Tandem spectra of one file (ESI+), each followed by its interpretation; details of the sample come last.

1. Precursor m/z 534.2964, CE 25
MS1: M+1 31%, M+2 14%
[104.1071,100] C5H14NO+
[475.2202,37]
[475.3032,16]
[86.0967,14] C5H12N+
[184.0731,4]
[393.3358,3]
[474.3011,3]
[105.1104,3]
[301.2103,2]
[162.9554,2]
[301.2414,2]
[98.0685,1]
[216.2210,1]
[98.0605,1]
Assignment: Probably LPC 16:0, C24H50NO7P, as [M+K]+. Eluted at 193 s.

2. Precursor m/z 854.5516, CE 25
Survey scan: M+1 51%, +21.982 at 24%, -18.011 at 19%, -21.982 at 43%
[184.0729,100] C5H15NO4P+
[671.4839,19]
[854.5450,14]
[795.4760,11]
[86.0968,6] C5H12N+
[836.5432,4]
[124.9993,2]
[598.4835,2]
[104.1069,2]
[576.5052,1]
Assignment: Tentative composition C46H81NO11P+. Eluted at 193 s.

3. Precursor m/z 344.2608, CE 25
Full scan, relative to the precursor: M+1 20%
[344.2608,100] C19H38NO2S+ (precursor)
[240.2679,29] C16H34N+
[298.2553,18]
[327.2347,16] C19H35O2S+ loss of NH3
[95.0858,10] C7H11+
[81.0703,8] C6H9+
[109.1014,7] C8H13+
[255.2136,7] C16H31S+ loss of C3H7NO2
[83.0859,6] C6H11+
[87.0267,5] C4H7S+
[97.1013,4] C7H13+
[76.0220,4] C2H6NS+
[101.0423,4] C5H9S+
[123.1168,3] C9H15+
Assignment: Ion C19H38NO2S+, likely [M+H]+ of C19H37NO2S; structure open. Likely class: Carboxylic acids and derivatives. Eluted at 194 s.
Candidates for C19H37NO2S [M+H]+, with the chance of each: CCCCCCCCCCCCCCCC1NC(C(=O)O)CS1 (in silico) (0.22); none of these (0.78)

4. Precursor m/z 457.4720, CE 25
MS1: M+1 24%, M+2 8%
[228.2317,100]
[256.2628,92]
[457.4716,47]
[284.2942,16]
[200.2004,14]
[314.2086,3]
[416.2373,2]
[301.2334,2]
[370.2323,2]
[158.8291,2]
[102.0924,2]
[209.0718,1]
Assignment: Ranked ion formulas (unconfirmed): C28H61N2O2+ (score 0.59, explains 77%). Top candidate: [M+H]+ of C28H60N2O2. Under C28H61N2O2+: peaks explained: 284.2942 C18H38NO+, 256.2628 C16H34NO+, 228.2317 C14H30NO+, 200.2004 C12H26NO+. Eluted at 194 s.

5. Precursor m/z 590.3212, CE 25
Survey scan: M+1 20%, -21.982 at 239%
[531.2471,100] C27H41NaO7P+ loss of C3H9N
[146.9814,65] C2H5NaO4P+
[407.2546,37]
[590.3204,26] C30H50NNaO7P+ (precursor)
[104.1071,23] C5H14NO+
[385.2726,20]
[86.0968,19] C5H12N+
[93.0710,2]
[119.0860,1]
[91.0552,1]
[81.0706,1]
[227.9610,1]
[95.0864,1]
[133.1018,1]
Assignment: Tentatively the lipid LPC 22:6 (C30H50NO7P, [M+Na]+). Eluted at 199 s.

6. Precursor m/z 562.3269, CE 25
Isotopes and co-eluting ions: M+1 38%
[104.1071,100] C5H14NO+
[503.3115,51]
[86.0968,13] C5H12N+
[105.1105,13]
[502.2980,11]
[146.9817,5]
[503.2387,5]
[106.1123,2]
[357.3271,2]
[301.2357,2]
[148.1136,2]
[147.9858,1]
[87.0998,1]
[162.9556,1]
Assignment: Probably LPC 18:0, C26H54NO7P, as [M+K]+. Eluted at 200 s.

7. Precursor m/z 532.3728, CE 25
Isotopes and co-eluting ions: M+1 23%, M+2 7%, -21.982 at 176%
[473.3021,100] C23H47NaO6P+ loss of C3H9N
[104.1071,66] C5H14NO+
[532.3740,42] C26H56NNaO6P+ (precursor)
[86.0968,11] C5H12N+
[146.9814,5] C2H5NaO4P+
[443.2561,1]
[461.2635,1]
[327.2896,1]
[429.2736,1]
Assignment: Probably LPC O-18:0, C26H56NO6P, as [M+Na]+. Eluted at 201 s.

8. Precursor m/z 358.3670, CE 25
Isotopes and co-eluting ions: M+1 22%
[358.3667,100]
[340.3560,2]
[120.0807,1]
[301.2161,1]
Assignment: Tentative composition C22H48NO2+. Eluted at 202 s.

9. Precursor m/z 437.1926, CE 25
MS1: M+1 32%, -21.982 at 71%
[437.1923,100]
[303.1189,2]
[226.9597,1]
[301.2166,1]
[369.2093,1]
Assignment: The ion is C24H30NaO6+. A better scan would help confirm this. Eluted at 202 s.

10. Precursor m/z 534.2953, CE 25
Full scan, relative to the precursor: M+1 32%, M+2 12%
[104.1071,100] C5H14NO+
[475.2204,40]
[534.2913,29] C24H50KNO7P+ (precursor)
[86.0968,15] C5H12N+
[475.3034,13]
[491.2453,10]
[184.0732,4]
[474.3011,3]
[162.9552,2]
[393.3339,2]
[105.1105,2]
[473.2385,1]
[135.0177,1]
[80.9418,1]
Assignment: Probably LPC 16:0, C24H50NO7P, as [M+K]+. Eluted at 202 s.

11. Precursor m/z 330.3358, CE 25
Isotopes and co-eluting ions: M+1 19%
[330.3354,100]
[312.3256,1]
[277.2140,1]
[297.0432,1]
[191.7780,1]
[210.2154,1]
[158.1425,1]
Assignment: The ion is C20H44NO2+. Eluted at 204 s.

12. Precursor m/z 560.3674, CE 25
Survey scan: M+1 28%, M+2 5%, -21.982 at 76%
[501.2941,100] C24H47NaO7P+ loss of C3H9N
[104.1072,80] C5H14NO+
[560.3676,33] C27H56NNaO7P+ (precursor)
[146.9815,10] C2H5NaO4P+
[86.0968,9] C5H12N+
[355.3199,5] C22H43O3+
[457.2679,1]
Assignment: Ion C27H56NNaO7P+, likely [M+Na]+ of C27H56NO7P; structure open. Eluted at 204 s.

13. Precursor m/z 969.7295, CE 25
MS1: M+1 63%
[667.5076,100] C41H72KO4+
[325.2105,25]
[666.5101,4]
[969.7404,2] C61H102KO6+ (precursor)
[461.2637,2]
[504.3043,1]
[326.2135,1]
[166.8687,1]
[405.2796,1]
Assignment: Tentative composition C61H102KO6+. Eluted at 204 s.

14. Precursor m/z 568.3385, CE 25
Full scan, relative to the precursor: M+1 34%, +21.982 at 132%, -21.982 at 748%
[184.0729,100] C5H15NO4P+
[104.1071,9] C5H14NO+
[568.3364,8] C30H51NO7P+ (precursor)
[509.2586,5]
[86.0968,5] C5H12N+
[146.9814,4]
[550.3282,2]
[124.9997,2]
[363.2872,1]
[385.2686,1]
Assignment: Probably LPC 22:6, C30H50NO7P, as [M+H]+. Eluted at 205 s.

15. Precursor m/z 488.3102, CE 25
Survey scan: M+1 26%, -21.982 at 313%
[445.2679,100] C21H43NaO6P+ loss of C2H5N
[176.9919,18] C3H7NaO5P+
[427.2576,8] C21H41NaO5P+ loss of C2H7NO
[145.9972,4]
[195.0024,4]
[146.9813,3]
[342.3086,2]
[365.3022,2]
[120.9663,1]
Assignment: Probably LPE O-18:1, C23H48NO6P, as [M+Na]+. Eluted at 205 s.

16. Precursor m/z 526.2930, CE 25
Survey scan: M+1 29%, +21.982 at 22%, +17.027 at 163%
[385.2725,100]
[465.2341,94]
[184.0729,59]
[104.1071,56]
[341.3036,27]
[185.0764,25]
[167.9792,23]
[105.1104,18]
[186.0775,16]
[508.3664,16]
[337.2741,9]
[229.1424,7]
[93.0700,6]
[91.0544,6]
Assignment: Fragments with one fitting formula: 104.1071 C5H14NO+, 93.0700 C7H9+, 91.0544 C7H7+. Possible markers: 104.1071 (choline). Eluted at 205 s.

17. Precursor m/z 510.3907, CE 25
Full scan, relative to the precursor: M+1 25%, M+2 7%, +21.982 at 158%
[104.1072,100] C5H14NO+
[510.3907,39] C26H57NO6P+ (precursor)
[184.0730,27] C5H15NO4P+
[449.2392,17]
[167.9793,6]
[86.0968,4] C5H12N+
[492.3448,3]
[124.9997,3]
[341.3086,1]
[301.2435,1]
[301.2072,1]
Assignment: Tentatively the lipid LPC O-18:0 (C26H56NO6P, [M+H]+). Eluted at 206 s.

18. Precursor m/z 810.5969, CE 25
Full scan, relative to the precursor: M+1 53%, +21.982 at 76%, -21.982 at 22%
[184.0728,100] C5H15NO4P+
[810.6076,13] C46H85NO8P+ (precursor)
[146.9813,12]
[627.4544,11]
[86.0968,9] C5H12N+
[751.4482,5]
[627.5629,4]
[751.5234,4]
[605.5475,4]
[124.9996,2]
[669.4612,1]
[742.5332,1]
[301.2418,1]
Assignment: Ion C46H85NO8P+, likely [M+H]+ of C46H84NO8P; structure open. Likely class: Glycerophospholipids. Eluted at 207 s.

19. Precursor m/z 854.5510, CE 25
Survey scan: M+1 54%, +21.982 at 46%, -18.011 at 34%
[184.0728,100] C5H15NO4P+
[671.4853,64] C34H72O10P+
[795.4760,39]
[854.5415,27]
[86.0969,11] C5H12N+
[836.5400,4]
[598.4881,3]
[104.1072,3]
[301.2275,3]
[146.9810,2]
[124.9998,2]
[670.4722,2]
[597.4843,2]
[818.5404,1]
Assignment: Tentative composition C46H81NO11P+. A better scan would help confirm this. Eluted at 209 s.

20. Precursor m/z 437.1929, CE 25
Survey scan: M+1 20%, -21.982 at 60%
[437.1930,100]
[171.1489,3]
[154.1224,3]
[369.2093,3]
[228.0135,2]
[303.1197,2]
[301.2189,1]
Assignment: The ion is C24H30NaO6+. A better scan would help confirm this. Eluted at 210 s.

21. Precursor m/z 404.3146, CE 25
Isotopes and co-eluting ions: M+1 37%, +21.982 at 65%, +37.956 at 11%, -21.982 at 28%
[166.0858,100] C9H12NO2+
[120.0807,70] C8H10N+
[404.3096,16]
[301.2149,3]
[149.0600,2]
[96.0633,2]
[130.8985,2]
[92.9690,2]
[131.9250,2]
[222.0193,2]
Assignment: [M+H]+ of C25H41NO3; probably Phe-C16:0, CCCCCCCCCCCCCCCC(=O)NC(Cc1ccccc1)C(=O)O or a near isomer. Likely class: Carboxylic acids and derivatives. Eluted at 210 s.
Candidates for C25H41NO3 [M+H]+, with the chance of each: Phe-C16:0, CCCCCCCCCCCCCCCC(=O)NC(Cc1ccccc1)C(=O)O (0.88); none of these (0.12)

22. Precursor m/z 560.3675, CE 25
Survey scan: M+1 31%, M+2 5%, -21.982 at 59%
[501.2945,100] C24H47NaO7P+ loss of C3H9N
[104.1071,86] C5H14NO+
[560.3691,31] C27H56NNaO7P+ (precursor)
[86.0967,12] C5H12N+
[146.9813,9] C2H5NaO4P+
[355.3192,6]
[457.2679,2]
[301.2182,1]
[162.9555,1]
Assignment: Ion C27H56NNaO7P+, likely [M+Na]+ of C27H56NO7P; structure open. Likely class: Glycerophospholipids. Eluted at 211 s.

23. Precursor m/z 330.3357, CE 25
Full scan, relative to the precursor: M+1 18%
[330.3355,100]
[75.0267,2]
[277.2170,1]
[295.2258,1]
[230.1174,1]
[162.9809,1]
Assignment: Tentative composition C20H44NO2+. Eluted at 211 s.

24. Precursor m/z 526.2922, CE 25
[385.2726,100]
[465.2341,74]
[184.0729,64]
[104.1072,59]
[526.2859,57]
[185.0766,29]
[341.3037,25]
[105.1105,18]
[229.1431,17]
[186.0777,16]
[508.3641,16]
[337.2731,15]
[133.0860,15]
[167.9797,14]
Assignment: Fragments with one fitting formula: 133.0860 C6H13O3+, 104.1072 C5H14NO+. Possible markers: 104.1072 (choline). The spectrum may be mixed. Eluted at 212 s.

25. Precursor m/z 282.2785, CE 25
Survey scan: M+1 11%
[282.2784,100] C18H36NO+ (precursor)
[247.2410,14]
[265.2521,12] C18H33O+ loss of NH3
[135.1165,9] C10H15+
[111.1167,9] C8H15+
[97.1011,8] C7H13+
[83.0857,7] C6H11+
[121.1009,7] C9H13+
[163.1481,4]
[81.0700,4] C6H9+
[100.0752,4] C5H10NO+
[95.0854,4] C7H11+
[109.1002,4]
[97.0648,4] C6H9O+
Assignment: The ion is C18H36NO+. Likely class: Fatty Acyls. Eluted at 212 s.

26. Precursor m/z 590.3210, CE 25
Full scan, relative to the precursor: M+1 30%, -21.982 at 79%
[531.2468,100] C27H41NaO7P+ loss of C3H9N
[146.9814,60] C2H5NaO4P+
[407.2548,35]
[590.3200,25] C30H50NNaO7P+ (precursor)
[104.1072,20] C5H14NO+
[385.2727,19]
[86.0968,19] C5H12N+
[226.7708,2]
[301.2262,1]
[93.0701,1]
[119.0851,1]
[91.0545,1]
[81.0706,1]
[145.1015,1]
Assignment: Tentatively the lipid LPC 22:6 (C30H50NO7P, [M+Na]+). Eluted at 213 s.

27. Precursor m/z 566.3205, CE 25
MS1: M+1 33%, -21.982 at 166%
[507.2472,100] C25H41NaO7P+ loss of C3H9N
[146.9814,66] C2H5NaO4P+
[383.2540,23]
[86.0968,20] C5H12N+
[104.1071,19] C5H14NO+
[361.2726,12]
[301.2419,3]
[184.0726,2]
[203.1794,2]
[477.2260,2]
[301.2003,2]
[383.2009,1]
[81.0706,1]
[548.3544,1]
Assignment: Probably LPC 20:4, C28H50NO7P, as [M+Na]+. Eluted at 213 s.

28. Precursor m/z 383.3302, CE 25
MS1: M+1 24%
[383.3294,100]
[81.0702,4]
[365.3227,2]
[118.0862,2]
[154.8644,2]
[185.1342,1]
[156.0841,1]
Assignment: Tentative composition C27H43O+. Eluted at 216 s.

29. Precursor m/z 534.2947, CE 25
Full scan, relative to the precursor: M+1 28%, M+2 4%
[104.1072,100] C5H14NO+
[475.2202,42]
[534.2926,27] C24H50KNO7P+ (precursor)
[86.0969,12] C5H12N+
[88.1124,4] C5H14N+
[227.1643,3]
[301.2049,3]
[301.2420,3]
[184.0736,2]
[324.1164,2]
[79.8892,2]
[280.7444,2]
[242.2986,2]
[208.2485,2]
Assignment: Probably LPC 16:0, C24H50NO7P, as [M+K]+. Eluted at 216 s.

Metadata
Source: Mus musculus
MS platform: Thermo Q Exactive Plus Orbitrap
Genotype: wild type
Material: liver
Method: positive mode, reversed phase C18
Treatment: 24 h fasting, no NAC
This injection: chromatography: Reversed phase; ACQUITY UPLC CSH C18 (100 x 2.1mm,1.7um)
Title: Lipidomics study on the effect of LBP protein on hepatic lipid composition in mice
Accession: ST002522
